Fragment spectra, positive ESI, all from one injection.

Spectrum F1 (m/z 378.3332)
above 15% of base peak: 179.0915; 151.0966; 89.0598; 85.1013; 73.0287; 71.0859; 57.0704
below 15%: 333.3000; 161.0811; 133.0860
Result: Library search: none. No formula scored well. Fragments with one fitting formula: 89.0598 C4H9O2+, 85.1013 C6H13+, 73.0287 C3H5O2+, 71.0859 C5H11+, 57.0704 C4H9+. RT 337 s.

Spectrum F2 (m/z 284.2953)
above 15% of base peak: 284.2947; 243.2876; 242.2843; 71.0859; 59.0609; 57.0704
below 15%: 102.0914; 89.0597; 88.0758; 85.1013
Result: [M+H]+ of C18H37NO; a weak lead is N-hexadecylacetamide, CCCCCCCCCCCCCCCCNC(C)=O or something close to it. Estimated probability 0.59. RT 347 s.
Chance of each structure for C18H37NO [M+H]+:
- N-hexadecylacetamide, CCCCCCCCCCCCCCCCNC(C)=O 59%
- not listed 41%
Peak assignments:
- 57.0704 C4H9+
- 71.0859 C5H11+
- 85.1013 C6H13+
- 88.0758 C4H10NO+
- 102.0914 C5H12NO+
- 242.2843 C16H36N+ (loss of C2H2O)
- 284.2947 precursor

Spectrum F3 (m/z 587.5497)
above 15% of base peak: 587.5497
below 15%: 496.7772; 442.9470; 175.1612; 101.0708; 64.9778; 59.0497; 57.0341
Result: [M+Na]+ of C36H72N2O2; a weak lead is N-[2-(hexadecanoylamino)ethyl]octadecanamide, CCCCCCCCCCCCCCCCCC(=O)NCCNC(=O)CCCCCCCCCCCCCCC or something close to it. This ion alone may not settle the call. Estimated probability 0.69. RT 352 s.
Peak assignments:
- 57.0341 C3H5O+
- 59.0497 C3H7O+
- 101.0708 C4H9N2O+
- 587.5497 precursor

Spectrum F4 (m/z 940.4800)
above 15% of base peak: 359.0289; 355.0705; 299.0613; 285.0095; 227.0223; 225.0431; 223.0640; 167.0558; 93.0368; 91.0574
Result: Reads as siloxane background ion. Estimated probability 0.95. RT 354 s.

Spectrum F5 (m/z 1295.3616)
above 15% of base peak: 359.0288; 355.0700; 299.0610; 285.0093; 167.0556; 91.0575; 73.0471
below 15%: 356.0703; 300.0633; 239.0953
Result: Reads as siloxane background ion. Estimated probability 0.95. RT 354 s.

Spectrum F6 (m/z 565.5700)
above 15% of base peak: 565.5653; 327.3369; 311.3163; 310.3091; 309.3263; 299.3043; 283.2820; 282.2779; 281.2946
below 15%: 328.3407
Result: Likely N-[2-(hexadecanoylamino)ethyl]octadecanamide, CCCCCCCCCCCCCCCCCC(=O)NCCNC(=O)CCCCCCCCCCCCCCC or a close isomer (C36H72N2O2, [M+H]+). Class: Fatty Acyls. Estimated probability 0.73. RT 355 s.
Chance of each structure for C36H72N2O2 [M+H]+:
- N-[2-(hexadecanoylamino)ethyl]octadecanamide, CCCCCCCCCCCCCCCCCC(=O)NCCNC(=O)CCCCCCCCCCCCCCC 73%
- not listed 27%
Peak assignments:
- 281.2946 C18H37N2+
- 282.2779 C18H36NO+
- 299.3043 C18H39N2O+
- 309.3263 C20H41N2+
- 310.3091 C20H40NO+
- 327.3369 C20H43N2O+
- 565.5653 precursor

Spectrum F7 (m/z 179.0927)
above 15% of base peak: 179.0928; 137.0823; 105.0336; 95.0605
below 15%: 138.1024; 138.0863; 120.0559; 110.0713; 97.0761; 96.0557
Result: C8H11N4O+; most likely C8H10N4O as [M+H]+. No structure assigned. Estimated probability 0.81. RT 359 s.
Peak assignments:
- 95.0605 C5H7N2+ (loss of C3H4N2O)
- 96.0557 C4H6N3+ (loss of C4H5NO)
- 97.0761 C5H9N2+ (loss of C3H2N2O)
- 110.0713 C5H8N3+ (loss of C3H3NO)
- 120.0559 C6H6N3+ (loss of C2H5NO)
- 137.0823 C6H9N4+ (loss of C2H2O)
- 179.0928 precursor

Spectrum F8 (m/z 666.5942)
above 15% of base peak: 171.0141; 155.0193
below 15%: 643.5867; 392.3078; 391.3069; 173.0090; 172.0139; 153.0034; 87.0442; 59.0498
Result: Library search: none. No formula scored well. Fragments with one fitting formula: 87.0442 C4H7O2+, 59.0498 C3H7O+. RT 360 s.

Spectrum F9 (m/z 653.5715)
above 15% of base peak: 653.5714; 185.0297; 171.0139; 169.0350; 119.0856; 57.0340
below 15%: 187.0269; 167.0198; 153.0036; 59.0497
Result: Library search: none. No formula scored well. Fragments with one fitting formula: 119.0856 C9H11+, 59.0497 C3H7O+, 57.0340 C3H5O+. RT 360 s.

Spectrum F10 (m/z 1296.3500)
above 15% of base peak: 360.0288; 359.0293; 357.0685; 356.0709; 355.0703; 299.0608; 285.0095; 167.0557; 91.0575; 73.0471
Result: Reads as siloxane background ion. Estimated probability 0.95. RT 366 s.

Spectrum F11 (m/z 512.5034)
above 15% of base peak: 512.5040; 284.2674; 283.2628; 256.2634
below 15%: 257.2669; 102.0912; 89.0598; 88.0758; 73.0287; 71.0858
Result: Ion formula C32H66NO3+; adduct and structure open. A better scan would help confirm this. Estimated probability 0.97. RT 369 s.
Peak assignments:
- 71.0858 C5H11+
- 73.0287 C3H5O2+
- 88.0758 C4H10NO+
- 102.0912 C5H12NO+
- 256.2634 C16H34NO+
- 283.2628 C18H35O2+
- 512.5040 precursor

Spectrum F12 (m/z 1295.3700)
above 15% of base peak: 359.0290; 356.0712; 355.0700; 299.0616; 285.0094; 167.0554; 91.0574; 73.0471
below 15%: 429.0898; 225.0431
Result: Reads as siloxane background ion. Estimated probability 0.95. RT 376 s.

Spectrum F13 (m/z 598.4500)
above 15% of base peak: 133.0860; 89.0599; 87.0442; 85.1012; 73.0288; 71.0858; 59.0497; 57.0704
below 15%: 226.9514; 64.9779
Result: Ion formula probably C30H64NO10+. A better scan would help confirm this. Estimated probability 0.67. RT 383 s.
Peak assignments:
- 57.0704 C4H9+
- 59.0497 C3H7O+
- 71.0858 C5H11+
- 73.0288 C3H5O2+
- 85.1012 C6H13+
- 87.0442 C4H7O2+
- 89.0599 C4H9O2+
- 133.0860 C6H13O3+

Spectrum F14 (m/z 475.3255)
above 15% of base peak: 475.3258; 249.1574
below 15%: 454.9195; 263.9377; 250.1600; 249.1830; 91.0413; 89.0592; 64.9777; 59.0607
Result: Ion formula probably C24H44N4NaO4+. Class: Lactams. This ion alone may not settle the call. Estimated probability 0.87. RT 386 s.

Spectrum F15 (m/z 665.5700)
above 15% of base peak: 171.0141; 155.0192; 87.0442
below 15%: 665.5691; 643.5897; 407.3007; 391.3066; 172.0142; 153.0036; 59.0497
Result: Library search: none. No formula scored well. Fragments with one fitting formula: 87.0442 C4H7O2+, 59.0497 C3H7O+. RT 391 s.

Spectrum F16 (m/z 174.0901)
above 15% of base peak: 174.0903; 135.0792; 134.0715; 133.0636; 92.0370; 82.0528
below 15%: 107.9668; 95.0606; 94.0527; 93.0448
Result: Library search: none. Formula candidates: C11H12NO+, score 0.69. If right, neutral C11H11NO, [M+H]+. Assuming C11H12NO+: peaks explained: 135.0792 C9H11O+, 133.0636 C9H9O+. RT 395 s.

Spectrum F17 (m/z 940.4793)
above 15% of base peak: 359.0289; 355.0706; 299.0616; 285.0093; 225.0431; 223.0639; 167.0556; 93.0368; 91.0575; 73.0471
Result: Reads as siloxane background ion. Estimated probability 0.95. RT 399 s.

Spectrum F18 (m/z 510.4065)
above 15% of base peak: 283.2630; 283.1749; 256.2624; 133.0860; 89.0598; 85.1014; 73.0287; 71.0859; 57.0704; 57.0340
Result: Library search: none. No formula scored well. Fragments with one fitting formula: 89.0598 C4H9O2+, 85.1014 C6H13+, 73.0287 C3H5O2+, 71.0859 C5H11+, 57.0704 C4H9+, 57.0340 C3H5O+. RT 400 s.

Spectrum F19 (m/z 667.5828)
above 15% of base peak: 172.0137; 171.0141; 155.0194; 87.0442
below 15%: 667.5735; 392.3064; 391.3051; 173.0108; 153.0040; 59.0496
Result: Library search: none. No formula scored well. Fragments with one fitting formula: 87.0442 C4H7O2+, 59.0496 C3H7O+. RT 402 s.

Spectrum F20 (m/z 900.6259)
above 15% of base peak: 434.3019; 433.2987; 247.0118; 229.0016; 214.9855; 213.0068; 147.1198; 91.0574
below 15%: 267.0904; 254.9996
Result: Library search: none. No formula scored well. RT 403 s.

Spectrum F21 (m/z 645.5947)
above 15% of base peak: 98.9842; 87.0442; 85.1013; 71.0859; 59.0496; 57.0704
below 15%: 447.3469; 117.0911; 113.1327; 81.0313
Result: Ion formula probably C39H82O4P+. Class: Organic phosphoric acids and derivatives. Estimated probability 0.67. RT 407 s.
Chance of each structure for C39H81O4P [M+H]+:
- tris(11-methyldodecyl) phosphate, CC(C)CCCCCCCCCCOP(=O)(OCCCCCCCCCCC(C)C)OCCCCCCCCCCC(C)C 9%
- tritridecyl phosphate, CCCCCCCCCCCCCOP(=O)(OCCCCCCCCCCCCC)OCCCCCCCCCCCCC 6%
- not listed 85%
Peak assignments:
- 57.0704 C4H9+
- 59.0496 C3H7O+
- 71.0859 C5H11+
- 85.1013 C6H13+
- 98.9842 H4O4P+

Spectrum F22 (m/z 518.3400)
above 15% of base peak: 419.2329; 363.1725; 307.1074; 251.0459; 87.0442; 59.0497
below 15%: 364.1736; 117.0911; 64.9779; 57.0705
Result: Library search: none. Formula candidates: C30H49NO4P+, score 0.21. Fragments with one fitting formula: 87.0442 C4H7O2+, 59.0497 C3H7O+, 57.0705 C4H9+. RT 411 s.

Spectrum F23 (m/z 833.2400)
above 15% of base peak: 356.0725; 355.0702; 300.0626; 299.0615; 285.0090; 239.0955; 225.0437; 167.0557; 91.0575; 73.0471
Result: Reads as siloxane background ion. Estimated probability 0.95. RT 413 s.

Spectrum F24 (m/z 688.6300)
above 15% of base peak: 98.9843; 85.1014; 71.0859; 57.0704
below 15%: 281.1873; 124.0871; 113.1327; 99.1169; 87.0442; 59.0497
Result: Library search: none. No formula scored well. Fragments with one fitting formula: 99.1169 C7H15+, 87.0442 C4H7O2+, 85.1014 C6H13+, 71.0859 C5H11+, 59.0497 C3H7O+, 57.0704 C4H9+. RT 425 s.

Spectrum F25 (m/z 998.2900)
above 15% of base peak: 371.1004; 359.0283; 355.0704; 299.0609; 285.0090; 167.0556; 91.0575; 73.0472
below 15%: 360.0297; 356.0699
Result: Reads as siloxane background ion. Estimated probability 0.95. RT 426 s.

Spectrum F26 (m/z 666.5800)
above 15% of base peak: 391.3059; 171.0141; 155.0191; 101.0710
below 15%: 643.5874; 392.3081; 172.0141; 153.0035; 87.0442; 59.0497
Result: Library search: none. No formula scored well. Fragments with one fitting formula: 101.0710 C4H9N2O+, 87.0442 C4H7O2+, 59.0497 C3H7O+. RT 427 s.

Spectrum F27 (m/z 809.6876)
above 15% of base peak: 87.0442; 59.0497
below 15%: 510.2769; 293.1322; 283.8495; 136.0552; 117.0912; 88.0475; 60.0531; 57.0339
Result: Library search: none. No formula scored well. Fragments with one fitting formula: 87.0442 C4H7O2+, 59.0497 C3H7O+. RT 427 s.

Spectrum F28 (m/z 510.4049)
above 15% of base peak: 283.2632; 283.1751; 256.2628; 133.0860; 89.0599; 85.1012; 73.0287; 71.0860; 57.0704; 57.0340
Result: Ion formula probably C26H56NO8+. A better scan would help confirm this. Estimated probability 0.87. RT 434 s.
Peak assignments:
- 57.0340 C3H5O+
- 57.0704 C4H9+
- 71.0860 C5H11+
- 73.0287 C3H5O2+
- 85.1012 C6H13+
- 89.0599 C4H9O2+
- 133.0860 C6H13O3+
- 256.2628 C16H34NO+
- 283.1751 C12H27O7+

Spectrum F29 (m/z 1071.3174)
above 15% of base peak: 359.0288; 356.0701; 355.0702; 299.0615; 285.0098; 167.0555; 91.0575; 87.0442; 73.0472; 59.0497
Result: Reads as siloxane background ion. Estimated probability 0.95. RT 443 s.

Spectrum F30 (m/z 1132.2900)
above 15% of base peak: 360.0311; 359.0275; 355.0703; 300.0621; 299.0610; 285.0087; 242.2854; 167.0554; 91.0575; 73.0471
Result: Reads as siloxane background ion. Estimated probability 0.95. RT 448 s.

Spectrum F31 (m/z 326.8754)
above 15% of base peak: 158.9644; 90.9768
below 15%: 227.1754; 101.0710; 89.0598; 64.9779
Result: Reads as inorganic or metal-containing ion. Estimated probability 0.80. RT 451 s.

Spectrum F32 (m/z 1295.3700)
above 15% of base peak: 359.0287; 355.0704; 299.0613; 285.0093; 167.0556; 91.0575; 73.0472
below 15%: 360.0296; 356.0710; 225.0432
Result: Reads as siloxane background ion. Estimated probability 0.95. RT 452 s.

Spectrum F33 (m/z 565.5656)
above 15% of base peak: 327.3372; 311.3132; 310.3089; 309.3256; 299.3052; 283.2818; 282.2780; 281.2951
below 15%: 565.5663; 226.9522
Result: Likely N-[2-(hexadecanoylamino)ethyl]octadecanamide, CCCCCCCCCCCCCCCCCC(=O)NCCNC(=O)CCCCCCCCCCCCCCC or a close isomer (C36H72N2O2, [M+H]+). Class: Fatty Acyls. Estimated probability 0.73. RT 454 s.
Chance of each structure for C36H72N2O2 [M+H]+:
- N-[2-(hexadecanoylamino)ethyl]octadecanamide, CCCCCCCCCCCCCCCCCC(=O)NCCNC(=O)CCCCCCCCCCCCCCC 73%
- not listed 27%
Peak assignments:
- 281.2951 C18H37N2+
- 282.2780 C18H36NO+
- 299.3052 C18H39N2O+
- 309.3256 C20H41N2+
- 310.3089 C20H40NO+
- 327.3372 C20H43N2O+
- 565.5663 precursor

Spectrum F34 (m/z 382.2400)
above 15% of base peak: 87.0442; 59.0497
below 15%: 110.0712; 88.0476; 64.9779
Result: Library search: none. No formula scored well. Fragments with one fitting formula: 87.0442 C4H7O2+, 59.0497 C3H7O+. RT 454 s.

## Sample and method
Mass spectrometer: Q Exactive
Run type: blank
Method: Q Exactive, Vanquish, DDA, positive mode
Title: cyclic peptide 94NPD2 - positive mode
Tags: gnps
